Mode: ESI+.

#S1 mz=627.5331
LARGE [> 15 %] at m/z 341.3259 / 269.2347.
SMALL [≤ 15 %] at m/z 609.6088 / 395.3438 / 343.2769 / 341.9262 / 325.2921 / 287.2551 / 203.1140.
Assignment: Tentative composition C41H71O4+. This scan alone may not settle the call. Some main peaks are unassigned, so the spectrum may be mixed. Elutes at 3544 s.

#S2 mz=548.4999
LARGE [> 15 %] at m/z 264.2672 [C18H34N+] / 149.0592 [C9H9O2+] / 107.0488 [C7H7O+] / 100.1120.
SMALL [≤ 15 %] at m/z 535.9194 / 448.5490 / 437.3262 / 405.6660 / 351.7195 / 259.3257 / 253.2706 / 208.1985 / 201.2158 / 168.0226 / 132.0741 / 131.1708 / 95.0940 / 95.0855 [C7H11+].
Assignment: The ion is C35H66NO3+. Likely class: Fatty Acyls. This scan alone may not settle the call. Estimated probability 0.96. Elutes at 3551 s.

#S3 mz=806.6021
LARGE [> 15 %] at m/z 387.2878 [C25H39O3+] / 184.0725 [C5H15NO4P+].
SMALL [≤ 15 %] at m/z 446.3375 [C24H49NO4P+] / 420.3227 / 417.3344 [C27H45O3+] / 415.3191 [C27H43O3+] / 392.2914 [C20H43NO4P+] / 389.3040 [C25H41O3+] / 361.2725 [C23H37O3+] / 348.3614 / 185.0763 / 133.1007 [C10H13+] / 121.1009 [C9H13+] / 119.0852 [C9H11+] / 105.0696 [C8H9+] / 95.0854 [C7H11+] / 93.0697 [C7H9+] / 91.0541 [C7H7+].
Assignment: Tentative composition C47H85NO7P+. Estimated probability 0.69. Elutes at 3556 s.

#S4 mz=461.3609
LARGE [> 15 %] at m/z 149.0228 [C8H5O3+].
SMALL [≤ 15 %] at m/z 399.8372 / 387.1701 / 341.3006 / 317.2322 / 269.1376 / 255.1203 / 241.9277 / 195.0993 / 189.0816 / 167.8036 / 149.8862 / 124.9461 / 123.0412 / 122.8455 / 115.0540 / 109.1021 / 100.1121.
Assignment: Ion C29H49O4+, likely [M+H]+ of C29H48O4; structure open. This scan alone may not settle the call. Estimated probability 0.76. Elutes at 3564 s.
Candidates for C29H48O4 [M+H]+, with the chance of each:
  16% 1-O-decyl 2-O-undecyl benzene-1,2-dicarboxylate, CCCCCCCCCCCOC(=O)c1ccccc1C(=O)OCCCCCCCCCC
  6% 2-henicosoxycarbonylbenzoic acid, CCCCCCCCCCCCCCCCCCCCCOC(=O)c1ccccc1C(=O)O
  3% 1-O-decyl 2-O-(9-methyldecyl) benzene-1,2-dicarboxylate, CCCCCCCCCCOC(=O)c1ccccc1C(=O)OCCCCCCCCC(C)C
  75% other

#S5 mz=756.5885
LARGE [> 15 %] at m/z 697.4728 / 573.4828 / 551.5007 [C35H67O4+] / 393.3348 [C25H45O3+] / 390.2753 [C20H41NO4P+] / 367.3195 [C23H43O3+] / 365.3036 [C23H41O3+] / 337.2723 [C21H37O3+] / 184.0725 [C5H15NO4P+] / 146.9812.
SMALL [≤ 15 %] at m/z 420.3221 [C22H47NO4P+] / 392.2906 [C20H43NO4P+] / 364.2599 [C18H39NO4P+] / 294.3145 [C20H40N+] / 292.2989 [C20H38N+] / 109.1010 [C8H13+] / 97.1010 [C7H13+] / 95.0853 [C7H11+].
Assignment: Tentative composition C43H83NO7P+. Estimated probability 0.69. Elutes at 3590 s.

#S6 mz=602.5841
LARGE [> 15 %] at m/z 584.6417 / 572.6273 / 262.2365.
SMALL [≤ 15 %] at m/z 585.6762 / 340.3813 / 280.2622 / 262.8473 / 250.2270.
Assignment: The ion is C40H76NO2+. This scan alone may not settle the call. Some main peaks are unassigned, so the spectrum may be mixed. Elutes at 3593 s.

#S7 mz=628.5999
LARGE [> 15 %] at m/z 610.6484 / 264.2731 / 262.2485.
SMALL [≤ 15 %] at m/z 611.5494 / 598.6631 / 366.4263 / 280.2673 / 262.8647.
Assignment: The ion is C42H78NO2+. This scan alone may not settle the call. Some main peaks are unassigned, so the spectrum may be mixed. Elutes at 3604 s.

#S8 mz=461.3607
LARGE [> 15 %] at m/z 149.0227 [C8H5O3+].
SMALL [≤ 15 %] at m/z 444.2821 / 432.5092 / 417.6933 / 394.0701 / 387.1655 / 341.3033 [C21H41O3+] / 337.2330 / 329.1546 / 295.7044 / 283.1627 / 260.1603 / 255.1188 / 241.2602 / 167.0329 [C8H7O4+] / 123.0406 / 105.1004 / 100.1122.
Assignment: Ion C29H49O4+, likely [M+H]+ of C29H48O4; structure open. Likely class: Benzene and substituted derivatives. Estimated probability 0.88. Elutes at 3622 s.
Candidates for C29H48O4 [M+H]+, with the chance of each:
  16% 1-O-decyl 2-O-undecyl benzene-1,2-dicarboxylate, CCCCCCCCCCCOC(=O)c1ccccc1C(=O)OCCCCCCCCCC
  10% 2-henicosoxycarbonylbenzoic acid, CCCCCCCCCCCCCCCCCCCCCOC(=O)c1ccccc1C(=O)O
  3% 2-O-heptan-2-yl 1-O-tetradecyl benzene-1,2-dicarboxylate, CCCCCCCCCCCCCCOC(=O)c1ccccc1C(=O)OC(C)CCCCC
  71% other

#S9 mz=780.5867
LARGE [> 15 %] at m/z 762.6317 / 600.6099 / 420.3118 / 392.2928 / 389.3278 [C25H43NO2+•] / 361.2585 / 264.2189.
SMALL [≤ 15 %] at m/z 737.5906 / 721.5103 / 655.6498 / 639.5967 / 618.6329 / 602.6790 / 417.3658 / 393.2463 / 391.4100 / 390.2705 / 364.3498.
Assignment: Tentative composition C45H83NO7P+. This scan alone may not settle the call. Estimated probability 0.74. Elutes at 3645 s.

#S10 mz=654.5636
LARGE [> 15 %] at m/z 549.4852 [C35H65O4+] / 409.3299 [C25H45O4+] / 383.3145 [C23H43O4+] / 381.2985 [C23H41O4+] / 355.2831 [C21H39O4+] / 265.2513 [C18H33O+] / 95.0853 [C7H11+].
SMALL [≤ 15 %] at m/z 577.5162 [C37H69O4+] / 239.2356 [C16H31O+] / 237.2202 [C16H29O+] / 211.2051 [C14H27O+] / 137.1322 [C10H17+] / 135.1164 [C10H15+] / 123.1164 [C9H15+] / 121.1008 [C9H13+] / 111.1166 [C8H15+] / 109.1009 [C8H13+] / 97.1010 [C7H13+].
Assignment: Tentative composition C39H76NO6+. Elutes at 3650 s.

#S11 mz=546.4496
LARGE [> 15 %] at m/z 100.1118 [C6H14N+].
SMALL [≤ 15 %] at m/z 276.1713 / 261.1471 [C16H21O3+] / 123.1164 / 109.1009 / 95.0854.
Assignment: Tentative composition C34H60NO4+. This scan alone may not settle the call. Estimated probability 0.70. Elutes at 3666 s.

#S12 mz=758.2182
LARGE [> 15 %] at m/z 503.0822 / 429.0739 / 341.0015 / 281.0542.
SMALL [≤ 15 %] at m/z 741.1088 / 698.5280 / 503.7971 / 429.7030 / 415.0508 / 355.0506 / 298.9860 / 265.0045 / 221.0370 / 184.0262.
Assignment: Reads as siloxane background ion. This scan alone may not settle the call. Estimated probability 0.93. Elutes at 3688 s.

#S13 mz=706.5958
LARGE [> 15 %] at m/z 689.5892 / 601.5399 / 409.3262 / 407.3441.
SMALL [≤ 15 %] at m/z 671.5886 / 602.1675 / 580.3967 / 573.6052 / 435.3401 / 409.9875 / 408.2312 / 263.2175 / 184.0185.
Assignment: The ion is C43H80NO6+. This scan alone may not settle the call. Elutes at 3699 s.

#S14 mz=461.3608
LARGE [> 15 %] at m/z 149.0226 [C8H5O3+].
SMALL [≤ 15 %] at m/z 443.2576 / 387.1708 / 341.3037 / 326.6833 / 264.2680 / 261.1733 / 255.1202 / 187.0127 / 100.1120 / 97.1006.
Assignment: Ion C29H49O4+, likely [M+H]+ of C29H48O4; structure open. Likely class: Benzene and substituted derivatives. Estimated probability 0.91. Elutes at 3706 s.
Candidates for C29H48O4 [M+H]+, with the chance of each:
  16% 1-O-decyl 2-O-undecyl benzene-1,2-dicarboxylate, CCCCCCCCCCCOC(=O)c1ccccc1C(=O)OCCCCCCCCCC
  10% 2-henicosoxycarbonylbenzoic acid, CCCCCCCCCCCCCCCCCCCCCOC(=O)c1ccccc1C(=O)O
  3% 2-O-heptan-2-yl 1-O-tetradecyl benzene-1,2-dicarboxylate, CCCCCCCCCCCCCCOC(=O)c1ccccc1C(=O)OC(C)CCCCC
  71% other

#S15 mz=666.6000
LARGE [> 15 %] at m/z 648.6218 / 311.2932 [C20H39O2+] / 100.1119 [C6H14N+].
SMALL [≤ 15 %] at m/z 649.5468 / 610.4034 / 554.3306 / 498.2724 / 445.8286 / 422.3990 [C27H52NO2+] / 398.2961 / 367.3195 [C23H43O3+] / 339.2888 [C21H39O3+] / 325.8652 / 315.6615 / 300.2905 / 280.2622 [C18H34NO+] / 205.1851 / 184.0712.
Assignment: A weak lead: Cer 41:2;O4, C41H79NO5, [M+H]+. This scan alone may not settle the call. Estimated probability 0.57. Elutes at 3709 s.

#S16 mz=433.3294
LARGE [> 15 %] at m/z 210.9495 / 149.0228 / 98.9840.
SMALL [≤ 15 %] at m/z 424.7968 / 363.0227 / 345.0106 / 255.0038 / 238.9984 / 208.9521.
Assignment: Tentative composition C27H45O4+. Some main peaks are unassigned, so the spectrum may be mixed. Elutes at 3711 s.

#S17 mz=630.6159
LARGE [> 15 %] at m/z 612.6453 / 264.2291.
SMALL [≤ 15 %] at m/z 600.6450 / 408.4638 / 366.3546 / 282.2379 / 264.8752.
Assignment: Tentative composition C42H80NO2+. This scan alone may not settle the call. Some main peaks are unassigned, so the spectrum may be mixed. Elutes at 3714 s.

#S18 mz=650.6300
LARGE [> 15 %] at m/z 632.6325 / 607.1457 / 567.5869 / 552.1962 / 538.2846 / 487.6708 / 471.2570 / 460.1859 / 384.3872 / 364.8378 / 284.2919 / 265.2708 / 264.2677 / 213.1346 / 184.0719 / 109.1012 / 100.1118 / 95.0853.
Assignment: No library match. Formula: undetermined. Fragments with one fitting formula: 109.1012 C8H13+, 100.1118 C6H14N+, 95.0853 C7H11+. Elutes at 3718 s.

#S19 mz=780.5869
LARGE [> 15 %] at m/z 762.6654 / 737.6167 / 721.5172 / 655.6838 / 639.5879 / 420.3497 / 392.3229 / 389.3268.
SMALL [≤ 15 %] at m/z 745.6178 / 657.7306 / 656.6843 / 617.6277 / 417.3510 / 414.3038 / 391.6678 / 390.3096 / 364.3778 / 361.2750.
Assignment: Tentative composition C45H83NO7P+. Elutes at 3722 s.

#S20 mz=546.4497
LARGE [> 15 %] at m/z 100.1118 [C6H14N+].
SMALL [≤ 15 %] at m/z 133.0858 / 109.1011.
Assignment: Tentative composition C34H60NO4+. This scan alone may not settle the call. Estimated probability 0.72. Elutes at 3745 s.

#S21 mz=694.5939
LARGE [> 15 %] at m/z 677.6035 / 589.5317 / 575.4916 [C36H65NO4+•] / 421.3167 [C25H43NO4+•] / 409.2961 / 397.3049 / 395.3298.
SMALL [≤ 15 %] at m/z 676.6295 / 659.5291 / 649.4448 / 603.5518 [C36H75O6+] / 576.2629 / 561.5301 / 435.3589 / 423.3147 / 407.2463 / 263.2117.
Assignment: The ion is C42H80NO6+. Likely class: Glycerolipids. This scan alone may not settle the call. Estimated probability 0.96. Elutes at 3750 s.

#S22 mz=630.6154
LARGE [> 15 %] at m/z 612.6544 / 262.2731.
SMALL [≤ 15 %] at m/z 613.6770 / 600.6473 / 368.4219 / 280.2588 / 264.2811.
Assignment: The ion is C42H80NO2+. This scan alone may not settle the call. Some main peaks are unassigned, so the spectrum may be mixed. Elutes at 3775 s.

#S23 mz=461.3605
LARGE [> 15 %] at m/z 149.0226 [C8H5O3+].
SMALL [≤ 15 %] at m/z 387.1719 / 357.6855 / 341.3010 / 331.8046 / 269.1363 / 255.1192 / 167.0323 / 137.0564 / 136.8399 / 105.8668 / 100.1118 / 96.9118 / 90.9714.
Assignment: Ion C29H49O4+, likely [M+H]+ of C29H48O4; structure open. Likely class: Benzene and substituted derivatives. Estimated probability 0.91. Elutes at 3786 s.
Candidates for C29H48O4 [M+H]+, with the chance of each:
  16% 1-O-decyl 2-O-undecyl benzene-1,2-dicarboxylate, CCCCCCCCCCCOC(=O)c1ccccc1C(=O)OCCCCCCCCCC
  10% 2-henicosoxycarbonylbenzoic acid, CCCCCCCCCCCCCCCCCCCCCOC(=O)c1ccccc1C(=O)O
  3% 2-O-heptan-2-yl 1-O-tetradecyl benzene-1,2-dicarboxylate, CCCCCCCCCCCCCCOC(=O)c1ccccc1C(=O)OC(C)CCCCC
  71% other

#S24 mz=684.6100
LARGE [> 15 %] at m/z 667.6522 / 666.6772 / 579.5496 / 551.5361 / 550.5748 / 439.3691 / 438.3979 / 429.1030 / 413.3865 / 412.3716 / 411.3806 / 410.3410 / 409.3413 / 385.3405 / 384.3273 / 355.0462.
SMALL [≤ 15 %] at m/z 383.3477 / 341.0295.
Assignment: Tentative composition C41H82NO6+. Elutes at 3787 s.

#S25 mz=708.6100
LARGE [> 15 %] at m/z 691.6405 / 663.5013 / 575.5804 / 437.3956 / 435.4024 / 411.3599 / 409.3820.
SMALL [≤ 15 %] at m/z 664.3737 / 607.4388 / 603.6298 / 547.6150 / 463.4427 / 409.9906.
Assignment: The ion is C43H82NO6+. This scan alone may not settle the call. Some main peaks are unassigned, so the spectrum may be mixed. Elutes at 3798 s.

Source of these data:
Source: Mus musculus
Instrument: LTQ Orbitrap Velos
Study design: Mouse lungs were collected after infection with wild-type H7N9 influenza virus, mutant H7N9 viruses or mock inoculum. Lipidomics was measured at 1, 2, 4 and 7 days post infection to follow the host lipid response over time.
Sample metadata: method: lipidomics LC-MS/MS positive mode, LTQ Orbitrap Velos; material: lung; time: 2 days
Study: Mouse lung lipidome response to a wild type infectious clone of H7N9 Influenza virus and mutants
